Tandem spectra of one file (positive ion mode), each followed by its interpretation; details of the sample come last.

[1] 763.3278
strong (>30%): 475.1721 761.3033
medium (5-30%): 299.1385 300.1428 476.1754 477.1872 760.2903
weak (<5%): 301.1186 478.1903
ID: Likely formula C39H46N4O12 ([M+H]+, ion C39H47N4O12+). Likely class: Tetrapyrroles and derivatives. (p = 0.71). Observed at 5.9 min. Energy setting: 20.

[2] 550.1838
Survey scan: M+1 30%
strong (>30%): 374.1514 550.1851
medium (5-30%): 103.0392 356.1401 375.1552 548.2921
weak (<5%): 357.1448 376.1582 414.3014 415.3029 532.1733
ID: Neutral losses: C6H8O6 to 374.1514. By mass alone: 103.0392 C4H7O3+. Ranked ion formulas (unconfirmed): C28H28N3O9+ (70% of fragment height). Observed at 5.8 min. Energy setting: 20.

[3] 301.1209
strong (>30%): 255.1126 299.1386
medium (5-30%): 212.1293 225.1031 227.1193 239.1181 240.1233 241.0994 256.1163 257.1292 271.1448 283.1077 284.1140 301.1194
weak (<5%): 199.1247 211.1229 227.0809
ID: Likely metal adduct ion. (p = 0.56). Observed at 5.9 min. Energy setting: 20.

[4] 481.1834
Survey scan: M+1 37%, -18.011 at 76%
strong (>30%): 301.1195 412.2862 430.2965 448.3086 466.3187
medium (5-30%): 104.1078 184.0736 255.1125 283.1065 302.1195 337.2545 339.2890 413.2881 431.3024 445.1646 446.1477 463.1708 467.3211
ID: Neutral losses: H2O to 463.1708, H2O + NH3 to 446.1477, 2 H2O to 445.1646, C6H12O6 to 301.1195. By mass alone: 104.1078 C5H14NO+. Possible markers: 104.1078 (choline). Observed at 6.0 min. Energy setting: 20.

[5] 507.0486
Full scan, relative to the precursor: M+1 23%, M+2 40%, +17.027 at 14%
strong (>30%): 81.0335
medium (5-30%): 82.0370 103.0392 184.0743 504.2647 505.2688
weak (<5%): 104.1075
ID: By mass alone: 103.0392 C4H7O3+. Ranked ion formulas (unconfirmed): C18H20ClN2O11S+ (69% of fragment height). Observed at 6.0 min. Energy setting: 20.

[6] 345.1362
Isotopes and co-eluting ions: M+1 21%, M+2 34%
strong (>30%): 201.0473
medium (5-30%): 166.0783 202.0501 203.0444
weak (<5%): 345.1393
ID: Likely De(carboxymethoxy) cetirizine acetic acid, O=C(O)CN1CCN(C(c2ccccc2)c2ccc(Cl)cc2)CC1 (C19H21ClN2O2, [M+H]+). Likely class: Benzene and substituted derivatives. (p = 0.77). Observed at 5.9 min. Energy setting: 20.
Candidates for C19H21ClN2O2 [M+H]+, with the chance of each: De(carboxymethoxy) cetirizine acetic acid, O=C(O)CN1CCN(C(c2ccccc2)c2ccc(Cl)cc2)CC1: 0.77; not listed: 0.23
Peaks: 201.0473 C13H10Cl+; 345.1393 C19H22ClN2O2+ precursor

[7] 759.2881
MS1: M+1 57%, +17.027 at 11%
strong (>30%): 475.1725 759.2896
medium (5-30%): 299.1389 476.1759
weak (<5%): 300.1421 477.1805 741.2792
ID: Ranked ion formulas (unconfirmed): C42H44N2NaO10+ (100% of fragment height); C39H43N4O12+ (100% of fragment height). Observed at 5.6 min. Energy setting: 20.

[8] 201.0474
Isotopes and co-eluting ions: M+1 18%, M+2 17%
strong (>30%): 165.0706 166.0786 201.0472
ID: Tentative composition C13H10Cl+. (p = 0.76). Observed at 5.9 min. Energy setting: 20.
Candidates for C13H11ClO [M+H-H2O]+, with the chance of each: 4-Chlorobenzhydrol, OC(c1ccccc1)c1ccc(Cl)cc1: 0.25; (2-chlorophenyl)(phenyl)methanol, OC(c1ccccc1)c1ccccc1Cl: 0.05; not listed: 0.70
Peaks: 165.0706 C13H9+; 201.0472 C13H10Cl+ precursor

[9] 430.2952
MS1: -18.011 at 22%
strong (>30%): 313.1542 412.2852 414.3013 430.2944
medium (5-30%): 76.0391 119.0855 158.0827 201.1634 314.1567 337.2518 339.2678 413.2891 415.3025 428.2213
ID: The ion is C26H40NO4+. Another ion of the same compound would help confirm this. Observed at 5.7 min. Energy setting: 20.

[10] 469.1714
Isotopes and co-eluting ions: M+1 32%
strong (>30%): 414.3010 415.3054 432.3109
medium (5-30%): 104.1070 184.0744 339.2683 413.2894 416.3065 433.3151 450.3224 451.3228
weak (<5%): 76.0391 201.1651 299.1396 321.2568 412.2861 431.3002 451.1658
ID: Likely multiply charged ion. Another ion of the same compound would help confirm this. (p = 0.90). Observed at 6.0 min. Energy setting: 20.

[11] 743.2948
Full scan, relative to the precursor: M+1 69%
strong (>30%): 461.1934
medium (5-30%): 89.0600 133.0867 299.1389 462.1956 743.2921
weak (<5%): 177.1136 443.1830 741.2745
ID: By mass alone: 89.0600 C4H9O2+. Ranked ion formulas (unconfirmed): C36H48NaO15+ (95% of fragment height). Observed at 5.6 min. Energy setting: 20.

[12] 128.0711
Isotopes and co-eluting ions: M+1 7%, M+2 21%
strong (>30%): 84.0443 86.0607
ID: Likely 4-acetamidobutanoate, CC(=O)NCCCC(=O)O (C6H11NO3, [M+H-H2O]+). Likely class: Carboxylic acids and derivatives. Another ion of the same compound would help confirm this. (p = 0.73). Observed at 5.5 min. Energy setting: 20.
Peaks: 84.0443 C4H6NO+; 86.0607 C4H8NO+

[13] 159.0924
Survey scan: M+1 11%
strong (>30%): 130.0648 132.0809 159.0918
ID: Likely formula C10H10N2 ([M+H]+, ion C10H11N2+). (p = 0.86). Observed at 5.5 min. Energy setting: 20.
Peaks: 130.0648 C9H8N+; 132.0809 C9H10N+; 159.0918 C10H11N2+ precursor

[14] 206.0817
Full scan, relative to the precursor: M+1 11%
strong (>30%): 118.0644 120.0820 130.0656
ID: Tentative composition C11H12NO3+. (p = 0.90). Observed at 5.7 min. Energy setting: 20.
Candidates for C11H11NO3 [M+H]+, with the chance of each: Indolelactic acid, O=C(O)C(O)Cc1c[nH]c2ccccc12: 0.10; Gentianamine, C=Cc1cncc2c1C(CO)COC2=O: 0.08; O=C(O)c1ccc(N2C=COCC2)cc1 (in silico): 0.06; not listed: 0.76
Peaks: 118.0644 C8H8N+; 120.0820 C8H10N+; 130.0656 C9H8N+

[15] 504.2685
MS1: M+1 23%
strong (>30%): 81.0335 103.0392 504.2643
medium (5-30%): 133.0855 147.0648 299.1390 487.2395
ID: By mass alone: 103.0392 C4H7O3+. Observed at 6.0 min. Energy setting: 20.

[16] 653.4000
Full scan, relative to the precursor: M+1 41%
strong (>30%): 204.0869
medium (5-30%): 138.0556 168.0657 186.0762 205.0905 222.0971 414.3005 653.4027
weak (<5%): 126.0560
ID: Tentatively CC(=O)NC1C(OC2CCC3(C)C(C2)CC(O)C2C3CCC3(C)C(C(C)CCC(=O)NCC(=O)O)CCC23)OC(CO)C(O)C1O or a related isomer (C34H56N2O10, [M+H]+). Likely class: Steroids and steroid derivatives. (p = 0.51). Observed at 6.2 min. Energy setting: 20.
Candidates for C34H56N2O10 [M+H]+, with the chance of each: CC(=O)NC1C(OC2CC3CC(O)CCC3(C)C3CCC4(C)C(C(C)CCC(=O)NCC(=O)O)CCC4C23)OC(CO)C(O)C1O: 0.30; CC(=O)NC1C(OC2CCC3(C)C(C2)CC(O)C2C3CCC3(C)C(C(C)CCC(=O)NCC(=O)O)CCC23)OC(CO)C(O)C1O: 0.30; CC(=O)NC1C(OC2CCC3(C)C(CCC4C3CC(O)C3(C)C(C(C)CCC(=O)NCC(=O)O)CCC43)C2)OC(CO)C(O)C1O: 0.10; not listed: 0.30
Peaks: 126.0560 C6H8NO2+; 138.0556 C7H8NO2+; 168.0657 C8H10NO3+; 186.0762 C8H12NO4+; 204.0869 C8H14NO5+; 222.0971 C8H16NO6+; 414.3005 C26H40NO3+; 653.4027 C34H57N2O10+ precursor

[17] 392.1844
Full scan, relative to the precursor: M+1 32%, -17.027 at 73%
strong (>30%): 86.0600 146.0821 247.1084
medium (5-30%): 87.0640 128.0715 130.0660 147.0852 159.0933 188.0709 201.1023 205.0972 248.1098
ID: By mass alone: 130.0660 C9H8N+, 86.0600 C4H8NO+. Ranked ion formulas (unconfirmed): C19H26N3O6+ (91% of fragment height). Observed at 5.6 min. Energy setting: 20.

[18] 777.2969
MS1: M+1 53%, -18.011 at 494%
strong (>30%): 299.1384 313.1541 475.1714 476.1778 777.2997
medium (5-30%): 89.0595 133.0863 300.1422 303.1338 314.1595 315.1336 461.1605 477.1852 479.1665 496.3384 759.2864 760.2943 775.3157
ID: Neutral losses: H2O to 759.2864. By mass alone: 89.0595 C4H9O2+. Observed at 5.7 min. Energy setting: 20.

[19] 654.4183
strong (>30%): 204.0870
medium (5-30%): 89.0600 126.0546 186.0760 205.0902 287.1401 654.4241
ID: By mass alone: 89.0600 C4H9O2+. Ranked ion formulas (unconfirmed): C35H60NO10+ (100% of fragment height). Observed at 5.8 min. Energy setting: 20.

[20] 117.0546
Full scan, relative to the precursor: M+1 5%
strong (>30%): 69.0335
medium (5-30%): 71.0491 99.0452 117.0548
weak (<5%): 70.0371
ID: Likely formula C5H8O3 ([M+H]+, ion C5H9O3+). (p = 0.78). Observed at 6.3 min. Energy setting: 20.
Peaks: 69.0335 C4H5O+; 71.0491 C4H7O+; 99.0452 C5H7O2+; 117.0548 C5H9O3+ precursor

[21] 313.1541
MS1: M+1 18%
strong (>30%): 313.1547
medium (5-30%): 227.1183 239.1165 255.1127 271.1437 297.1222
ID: Tentative composition C18H21N2O3+. (p = 0.80). Observed at 5.6 min. Energy setting: 20.
Candidates, with the chance of each: CCOC(=O)c1ncc2[nH]c3cccc(OC(C)C)c3c2c1C as [M+H]+: 0.11; COc1cc(C2c3c(n[nH]c3C)CC(C)(O)C2C(C)=O)ccc1O as [M+H-H2O]+: 0.05; COc1cc2c(cc1OC)C(c1ccncc1)N(C(C)=O)CC2 as [M+H]+: 0.03; not listed: 0.81
Peaks: 227.1183 C14H15N2O+; 239.1165 C15H15N2O+; 255.1127 C15H15N2O2+; 271.1437 C16H19N2O2+; 297.1222 C17H17N2O3+; 313.1547 C18H21N2O3+ precursor

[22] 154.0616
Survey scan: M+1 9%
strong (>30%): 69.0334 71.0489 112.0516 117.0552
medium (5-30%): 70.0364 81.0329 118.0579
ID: Tentative composition C6H8N3O2+. (p = 0.59). Observed at 6.3 min. Energy setting: 20.
Peaks: 69.0334 C4H5O+; 71.0489 C4H7O+; 81.0329 C5H5O+; 112.0516 C4H6N3O+

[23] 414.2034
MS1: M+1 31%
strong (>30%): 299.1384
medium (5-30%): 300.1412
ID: Tentative composition C22H28N3O5+. (p = 0.72). Observed at 6.0 min. Energy setting: 20.
Peaks: 299.1384 C17H19N2O3+

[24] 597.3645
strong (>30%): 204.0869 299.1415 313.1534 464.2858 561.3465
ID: The ion is C32H53O10+. Another ion of the same compound would help confirm this. Much of the strong signal is not assigned to this ion. Observed at 6.0 min. Energy setting: 20.

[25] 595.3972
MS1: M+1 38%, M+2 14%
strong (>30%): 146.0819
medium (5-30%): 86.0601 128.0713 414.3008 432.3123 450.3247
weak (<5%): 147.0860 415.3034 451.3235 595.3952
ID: By mass alone: 146.0819 C6H12NO3+, 86.0601 C4H8NO+. Ranked ion formulas (unconfirmed): C32H55N2O8+ (94% of fragment height). Observed at 5.6 min. Energy setting: 20.

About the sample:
Organism: Homo sapiens
MS platform: Bruker Impact II QqTOF
Material: serum
Clinical group: decompensated NAFLD-related cirrhosis
Method: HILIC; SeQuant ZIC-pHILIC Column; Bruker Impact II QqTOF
This injection: chromatography: HILIC; SeQuant ZIC-pHILIC Column
Title: Cirrhosis-related metabolomics study
